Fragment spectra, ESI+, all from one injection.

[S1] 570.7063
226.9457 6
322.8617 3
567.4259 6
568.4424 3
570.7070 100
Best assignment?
Reads as inorganic or metal-containing ion. This scan alone may not settle the call. Retention 603 s.

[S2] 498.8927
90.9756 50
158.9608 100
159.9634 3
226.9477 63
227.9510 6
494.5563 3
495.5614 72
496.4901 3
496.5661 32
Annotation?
Reads as inorganic or metal-containing ion. Retention 645 s.

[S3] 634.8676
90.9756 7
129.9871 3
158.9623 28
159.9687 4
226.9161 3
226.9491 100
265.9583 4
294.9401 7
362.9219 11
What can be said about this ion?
Reads as inorganic or metal-containing ion. Retention 663 s.

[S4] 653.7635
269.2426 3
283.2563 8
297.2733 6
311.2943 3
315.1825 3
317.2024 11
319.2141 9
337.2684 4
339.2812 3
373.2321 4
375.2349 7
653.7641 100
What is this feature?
Reads as inorganic or metal-containing ion. This scan alone may not settle the call. Retention 613 s.

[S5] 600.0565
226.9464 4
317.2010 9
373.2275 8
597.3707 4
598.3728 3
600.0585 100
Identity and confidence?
Reads as inorganic or metal-containing ion. This scan alone may not settle the call. Retention 590 s.

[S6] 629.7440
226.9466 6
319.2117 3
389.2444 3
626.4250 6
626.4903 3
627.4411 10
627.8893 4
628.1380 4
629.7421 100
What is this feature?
Reads as inorganic or metal-containing ion. This scan alone may not settle the call. Retention 585 s.

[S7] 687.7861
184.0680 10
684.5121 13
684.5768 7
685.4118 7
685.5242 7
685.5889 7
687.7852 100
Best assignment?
Reads as inorganic or metal-containing ion. Retention 624 s.

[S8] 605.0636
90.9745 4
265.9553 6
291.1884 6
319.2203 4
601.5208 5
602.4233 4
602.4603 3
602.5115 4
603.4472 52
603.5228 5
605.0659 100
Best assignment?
Reads as inorganic or metal-containing ion. This scan alone may not settle the call. Retention 610 s.

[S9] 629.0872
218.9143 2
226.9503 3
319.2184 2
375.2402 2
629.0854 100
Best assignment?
Reads as inorganic or metal-containing ion. This scan alone may not settle the call. Retention 643 s.

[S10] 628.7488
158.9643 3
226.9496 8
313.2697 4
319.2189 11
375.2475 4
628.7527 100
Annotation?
Reads as inorganic or metal-containing ion. This scan alone may not settle the call. Retention 640 s.

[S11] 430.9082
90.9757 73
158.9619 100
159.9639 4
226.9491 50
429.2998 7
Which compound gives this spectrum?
Reads as inorganic or metal-containing ion. Retention 672 s.

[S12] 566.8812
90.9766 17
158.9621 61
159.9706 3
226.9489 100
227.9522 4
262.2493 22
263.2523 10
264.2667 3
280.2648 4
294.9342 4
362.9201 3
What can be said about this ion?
Reads as inorganic or metal-containing ion. Retention 659 s.

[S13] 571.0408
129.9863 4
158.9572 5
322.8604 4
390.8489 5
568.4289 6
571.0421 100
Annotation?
Reads as inorganic or metal-containing ion. Retention 602 s.

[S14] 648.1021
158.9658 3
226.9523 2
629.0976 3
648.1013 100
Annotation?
Reads as inorganic or metal-containing ion. This scan alone may not settle the call. Retention 657 s.

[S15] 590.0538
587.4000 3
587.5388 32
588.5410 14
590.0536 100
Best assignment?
Reads as inorganic or metal-containing ion. This scan alone may not settle the call. Retention 612 s.

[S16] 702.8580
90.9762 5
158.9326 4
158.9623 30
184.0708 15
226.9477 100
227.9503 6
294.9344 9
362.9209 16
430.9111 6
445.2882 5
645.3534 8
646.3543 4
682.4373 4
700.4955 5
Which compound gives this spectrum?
Reads as salt cluster ion (C7H14O21P2Na9+). Retention 666 s.

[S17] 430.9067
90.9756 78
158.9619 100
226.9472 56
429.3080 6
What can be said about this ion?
Reads as inorganic or metal-containing ion. Retention 642 s.

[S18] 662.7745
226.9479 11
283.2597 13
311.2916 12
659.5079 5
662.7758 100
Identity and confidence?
Reads as inorganic or metal-containing ion. This scan alone may not settle the call. Retention 655 s.

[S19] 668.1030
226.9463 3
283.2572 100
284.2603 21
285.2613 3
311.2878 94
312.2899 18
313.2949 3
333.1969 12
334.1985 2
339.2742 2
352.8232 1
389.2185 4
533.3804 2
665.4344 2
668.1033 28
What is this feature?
Reads as inorganic or metal-containing ion. This scan alone may not settle the call. Retention 608 s.

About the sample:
Organism or sample type: Mus musculus
Mass spectrometer: impact
Preparation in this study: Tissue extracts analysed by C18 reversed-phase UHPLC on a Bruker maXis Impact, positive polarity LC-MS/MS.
Treatment: GBS colonization
Method: C18 RP-UHPLC positive maXis Impact
Material: uterus
Tags: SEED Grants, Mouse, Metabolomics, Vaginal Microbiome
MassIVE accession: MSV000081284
